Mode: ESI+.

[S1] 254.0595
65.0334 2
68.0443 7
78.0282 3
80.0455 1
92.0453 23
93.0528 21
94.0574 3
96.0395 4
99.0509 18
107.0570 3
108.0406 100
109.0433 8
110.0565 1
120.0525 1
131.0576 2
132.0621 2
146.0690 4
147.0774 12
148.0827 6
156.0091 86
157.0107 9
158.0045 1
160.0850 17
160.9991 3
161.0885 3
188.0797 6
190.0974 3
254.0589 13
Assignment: C10H12N3O3S+; most likely C10H11N3O3S as [M+H]+. No structure assigned. A better scan would help confirm this. tR 3.9 min.

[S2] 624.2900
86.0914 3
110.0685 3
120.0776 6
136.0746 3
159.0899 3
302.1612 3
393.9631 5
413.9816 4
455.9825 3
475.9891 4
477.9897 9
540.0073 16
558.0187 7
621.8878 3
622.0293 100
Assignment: Tentative composition C28H42N5O11+. A better scan would help confirm this. Much of the strong signal is not assigned to this ion. tR 4.1 min.

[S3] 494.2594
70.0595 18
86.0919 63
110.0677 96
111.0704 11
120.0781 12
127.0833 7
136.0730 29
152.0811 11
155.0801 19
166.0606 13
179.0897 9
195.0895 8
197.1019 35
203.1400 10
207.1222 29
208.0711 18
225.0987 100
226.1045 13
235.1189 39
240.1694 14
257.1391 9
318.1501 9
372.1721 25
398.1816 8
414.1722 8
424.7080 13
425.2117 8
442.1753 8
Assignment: By mass alone: 152.0811 C7H10N3O+. tR 4.6 min.

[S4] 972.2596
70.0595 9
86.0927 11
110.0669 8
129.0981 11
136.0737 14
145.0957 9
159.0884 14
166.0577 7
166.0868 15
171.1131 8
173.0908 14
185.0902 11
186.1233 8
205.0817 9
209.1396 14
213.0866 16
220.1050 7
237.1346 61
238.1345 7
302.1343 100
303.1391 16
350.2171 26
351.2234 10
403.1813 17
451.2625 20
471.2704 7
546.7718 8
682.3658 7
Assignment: By mass alone: 173.0908 C7H13N2O3+, 166.0868 C9H12NO2+. tR 6.0 min.

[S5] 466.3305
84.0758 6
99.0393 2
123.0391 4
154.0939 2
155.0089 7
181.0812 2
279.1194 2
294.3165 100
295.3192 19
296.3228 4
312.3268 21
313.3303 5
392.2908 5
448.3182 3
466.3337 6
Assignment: A weak lead: LPE O-18:1, C23H48NO6P, [M+H]+. This ion alone may not settle the call. tR 8.7 min.
Fragment ions: 392.2908 C20H43NO4P+ (C3H6O2 lost); 312.3268 C20H42NO+; 294.3165 C20H40N+

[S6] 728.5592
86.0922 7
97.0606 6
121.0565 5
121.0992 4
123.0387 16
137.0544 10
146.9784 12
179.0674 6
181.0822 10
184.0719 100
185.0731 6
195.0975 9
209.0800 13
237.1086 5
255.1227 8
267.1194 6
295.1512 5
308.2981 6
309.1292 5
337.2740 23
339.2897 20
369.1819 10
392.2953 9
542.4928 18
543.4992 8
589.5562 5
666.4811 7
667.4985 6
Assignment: Ion formula C41H79NO7P+; adduct and structure open. A better scan would help confirm this. tR 9.8 min.
Fragment ions: 666.4811 C38H69NO6P+ (C3H10O lost); 589.5562 C39H73O3+; 542.4928 C36H64NO2+; 392.2953 C27H38NO+; 339.2897 C21H39O3+; 337.2740 C21H37O3+; 209.0800 C11H13O4+; 184.0719 C5H15NO4P+

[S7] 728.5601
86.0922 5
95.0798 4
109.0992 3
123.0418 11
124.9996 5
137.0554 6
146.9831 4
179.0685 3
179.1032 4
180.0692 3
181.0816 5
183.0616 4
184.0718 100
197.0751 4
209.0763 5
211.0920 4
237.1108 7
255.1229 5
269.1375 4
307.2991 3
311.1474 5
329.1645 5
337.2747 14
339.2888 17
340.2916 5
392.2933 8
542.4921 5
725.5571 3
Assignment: Ion formula C41H79NO7P+; adduct and structure open. A better scan would help confirm this. tR 10.3 min.
Fragment ions: 542.4921 C36H64NO2+; 339.2888 C21H39O3+; 237.1108 C13H17O4+; 184.0718 C5H15NO4P+; 146.9831 C4H4O4P+; 124.9996 C2H6O4P+

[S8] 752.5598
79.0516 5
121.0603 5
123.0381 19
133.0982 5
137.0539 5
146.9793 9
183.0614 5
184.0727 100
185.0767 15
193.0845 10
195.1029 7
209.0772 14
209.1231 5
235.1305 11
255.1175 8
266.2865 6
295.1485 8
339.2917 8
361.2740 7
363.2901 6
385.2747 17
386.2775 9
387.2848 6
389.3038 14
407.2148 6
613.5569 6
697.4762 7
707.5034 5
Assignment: Tentative composition C43H79NO7P+. tR 10.4 min.
Fragment ions: 707.5034 C41H72O7P+ (C2H7N lost); 613.5569 C41H73O3+; 389.3038 C25H41O3+; 363.2901 C23H39O3+; 361.2740 C23H37O3+; 295.1485 C23H19+; 255.1175 C20H15+; 193.0845 C11H13O3+; 184.0727 C5H15NO4P+

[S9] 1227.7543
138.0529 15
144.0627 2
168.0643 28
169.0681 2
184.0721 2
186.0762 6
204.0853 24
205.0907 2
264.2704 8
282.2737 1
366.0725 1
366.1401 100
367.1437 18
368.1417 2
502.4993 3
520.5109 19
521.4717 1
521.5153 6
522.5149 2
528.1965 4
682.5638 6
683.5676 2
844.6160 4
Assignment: [M+H]+ of C60H110N2O23; a weak lead is CCCCCCCCCCCCCC=CC(O)C(COC1OC(CO)C(OC2OC(CO)C(OC3OC(CO)C(O)C(O)C3NC(C)=O)C(OC3OC(CO)C(O)C(O)C3O)C2O)C(O)C1O)NC(=O)CCCCCCCCCCCCCCC or something close to it. tR 10.9 min.
Fragment ions: 366.1401 C14H24NO10+; 204.0853 C8H14NO5+; 186.0762 C8H12NO4+; 168.0643 C8H10NO3+

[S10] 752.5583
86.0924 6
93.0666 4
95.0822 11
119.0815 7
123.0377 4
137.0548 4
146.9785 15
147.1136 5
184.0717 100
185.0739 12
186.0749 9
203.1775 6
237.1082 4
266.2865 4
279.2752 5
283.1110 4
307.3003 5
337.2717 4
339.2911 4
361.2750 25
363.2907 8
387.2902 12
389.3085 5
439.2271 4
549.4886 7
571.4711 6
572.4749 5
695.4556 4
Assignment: Tentative composition C43H79NO7P+. tR 11.1 min.
Fragment ions: 571.4711 C37H63O4+; 387.2902 C25H39O3+; 337.2717 C21H37O3+; 307.3003 C21H39O+; 283.1110 C21H15O+; 184.0717 C5H15NO4P+

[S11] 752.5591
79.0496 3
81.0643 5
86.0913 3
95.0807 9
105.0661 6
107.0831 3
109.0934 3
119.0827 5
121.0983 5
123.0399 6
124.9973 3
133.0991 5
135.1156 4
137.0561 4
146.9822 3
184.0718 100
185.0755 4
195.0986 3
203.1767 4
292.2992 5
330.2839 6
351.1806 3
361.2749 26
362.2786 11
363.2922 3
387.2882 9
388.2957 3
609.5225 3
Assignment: C43H79NO7P+; most likely C43H78NO7P as [M+H]+. No structure assigned. Class: Glycerophospholipids. tR 11.6 min.
Fragment ions: 387.2882 C25H39O3+; 292.2992 C20H38N+; 184.0718 C5H15NO4P+

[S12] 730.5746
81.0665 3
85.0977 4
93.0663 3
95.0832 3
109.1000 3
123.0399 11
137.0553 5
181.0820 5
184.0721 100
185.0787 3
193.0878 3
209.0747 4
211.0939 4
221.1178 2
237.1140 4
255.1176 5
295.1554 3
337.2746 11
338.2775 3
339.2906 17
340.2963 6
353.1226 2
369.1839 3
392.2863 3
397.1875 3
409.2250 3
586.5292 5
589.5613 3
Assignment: Tentative composition C41H81NO7P+. Class: Glycerophospholipids. tR 11.7 min.
Fragment ions: 586.5292 C35H73NO3P+; 339.2906 C24H37N+•; 337.2746 C21H37O3+; 184.0721 C5H15NO4P+

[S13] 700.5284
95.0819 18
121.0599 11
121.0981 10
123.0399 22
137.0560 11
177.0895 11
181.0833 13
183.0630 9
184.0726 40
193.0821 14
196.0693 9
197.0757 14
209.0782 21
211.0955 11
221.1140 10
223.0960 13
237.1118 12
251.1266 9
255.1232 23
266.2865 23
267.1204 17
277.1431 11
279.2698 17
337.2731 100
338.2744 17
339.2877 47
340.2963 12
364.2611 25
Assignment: C39H75NO7P+; most likely C39H74NO7P as [M+H]+. No structure assigned. tR 11.8 min.
Fragment ions: 339.2877 C21H39O3+; 337.2731 C21H37O3+; 277.1431 C16H21O4+; 251.1266 C14H19O4+; 237.1118 C13H17O4+; 223.0960 C12H15O4+; 211.0955 C11H15O4+; 184.0726 C5H15NO4P+; 177.0895 C11H13O2+

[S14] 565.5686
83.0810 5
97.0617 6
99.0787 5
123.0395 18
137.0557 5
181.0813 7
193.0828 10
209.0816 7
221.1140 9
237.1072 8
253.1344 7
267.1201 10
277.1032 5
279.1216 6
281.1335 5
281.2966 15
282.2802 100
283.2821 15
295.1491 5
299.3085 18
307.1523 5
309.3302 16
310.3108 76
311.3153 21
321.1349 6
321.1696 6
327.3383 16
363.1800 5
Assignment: Tentative composition C36H73N2O2+. A better scan would help confirm this. tR 12.0 min.

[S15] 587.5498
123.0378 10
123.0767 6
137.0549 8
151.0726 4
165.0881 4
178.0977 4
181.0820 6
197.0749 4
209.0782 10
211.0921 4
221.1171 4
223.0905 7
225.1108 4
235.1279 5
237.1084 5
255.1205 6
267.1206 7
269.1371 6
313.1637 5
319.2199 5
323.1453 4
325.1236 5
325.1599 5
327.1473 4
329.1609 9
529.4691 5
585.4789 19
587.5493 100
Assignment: Tentative composition C36H72N2NaO2+. This ion alone may not settle the call. tR 12.0 min.

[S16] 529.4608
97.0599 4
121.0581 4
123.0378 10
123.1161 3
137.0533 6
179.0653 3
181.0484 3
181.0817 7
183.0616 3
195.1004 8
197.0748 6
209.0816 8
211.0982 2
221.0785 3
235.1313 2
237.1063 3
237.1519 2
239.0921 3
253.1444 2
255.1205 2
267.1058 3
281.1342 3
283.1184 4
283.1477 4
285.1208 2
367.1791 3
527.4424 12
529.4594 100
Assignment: Tentative composition C33H62NaO3+. This ion alone may not settle the call. tR 12.0 min.

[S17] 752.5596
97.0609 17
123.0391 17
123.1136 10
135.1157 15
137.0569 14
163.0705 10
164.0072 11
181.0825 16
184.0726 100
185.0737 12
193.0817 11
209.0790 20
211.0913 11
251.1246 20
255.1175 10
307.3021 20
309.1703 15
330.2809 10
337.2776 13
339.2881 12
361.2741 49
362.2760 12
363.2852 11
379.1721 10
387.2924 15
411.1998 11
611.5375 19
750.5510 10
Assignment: Tentative composition C43H79NO7P+. A better scan would help confirm this. tR 12.1 min.

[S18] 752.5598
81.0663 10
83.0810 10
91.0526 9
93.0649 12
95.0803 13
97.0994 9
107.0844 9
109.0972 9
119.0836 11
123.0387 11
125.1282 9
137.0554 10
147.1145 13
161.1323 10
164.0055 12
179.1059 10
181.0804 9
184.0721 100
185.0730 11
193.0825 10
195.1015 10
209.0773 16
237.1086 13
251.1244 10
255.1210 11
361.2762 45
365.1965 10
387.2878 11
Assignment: Tentative composition C43H79NO7P+. A better scan would help confirm this. tR 12.1 min.
Fragment ions: 387.2878 C25H39O3+; 361.2762 C26H35N+•; 195.1015 C11H15O3+; 184.0721 C5H15NO4P+; 179.1059 C11H15O2+; 161.1323 C12H17+; 107.0844 C8H11+

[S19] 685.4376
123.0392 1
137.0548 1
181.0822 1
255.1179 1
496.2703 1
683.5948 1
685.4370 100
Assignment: Ion formula C42H63NaO4P+; adduct and structure open. This ion alone may not settle the call. tR 13.7 min.

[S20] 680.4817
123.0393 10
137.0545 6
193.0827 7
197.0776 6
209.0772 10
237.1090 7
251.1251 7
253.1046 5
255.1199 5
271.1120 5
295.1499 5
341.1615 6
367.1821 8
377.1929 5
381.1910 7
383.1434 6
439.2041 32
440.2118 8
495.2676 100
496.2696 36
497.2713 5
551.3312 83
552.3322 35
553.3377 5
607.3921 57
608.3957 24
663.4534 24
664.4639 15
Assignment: Tentative composition C42H67NO4P+. tR 13.7 min.
Fragment ions: 663.4534 C42H64O4P+ (NH3 lost); 607.3921 C38H56O4P+ (C4H11N lost); 439.2041 C26H32O4P+; 271.1120 C20H15O+

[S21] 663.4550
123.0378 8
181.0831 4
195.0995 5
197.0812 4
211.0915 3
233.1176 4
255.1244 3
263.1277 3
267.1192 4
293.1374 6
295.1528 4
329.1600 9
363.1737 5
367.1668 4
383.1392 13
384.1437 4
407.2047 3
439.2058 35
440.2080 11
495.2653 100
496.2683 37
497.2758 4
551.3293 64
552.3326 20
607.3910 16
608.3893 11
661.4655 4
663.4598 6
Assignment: Likely Tris(2,4-di-tert-butylphenyl)phosphate, CC(C)(C)c1ccc(OP(=O)(Oc2ccc(C(C)(C)C)cc2C(C)(C)C)Oc2ccc(C(C)(C)C)cc2C(C)(C)C)c(C(C)(C)C)c1 or a close isomer (C42H63O4P, [M+H]+). tR 13.8 min.
Fragment ions: 663.4598 precursor; 607.3910 C38H56O4P+ (C4H8 lost); 551.3293 C34H48O4P+; 495.2653 C30H40O4P+; 383.1392 C22H24O4P+; 363.1737 C27H23O+
Chance of each structure for C42H63O4P [M+H]+: Tris(2,4-di-tert-butylphenyl)phosphate, CC(C)(C)c1ccc(OP(=O)(Oc2ccc(C(C)(C)C)cc2C(C)(C)C)Oc2ccc(C(C)(C)C)cc2C(C)(C)C)c(C(C)(C)C)c1, p=0.41; not listed, p=0.59

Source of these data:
Organism or sample type: Homo sapiens
MS platform: maXis
Material: sputum
Method: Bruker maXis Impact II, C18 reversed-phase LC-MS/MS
Clinical group: cystic fibrosis
Extract: ethyl acetate and methanol
Title: Longitudinal CF Sputum Samples
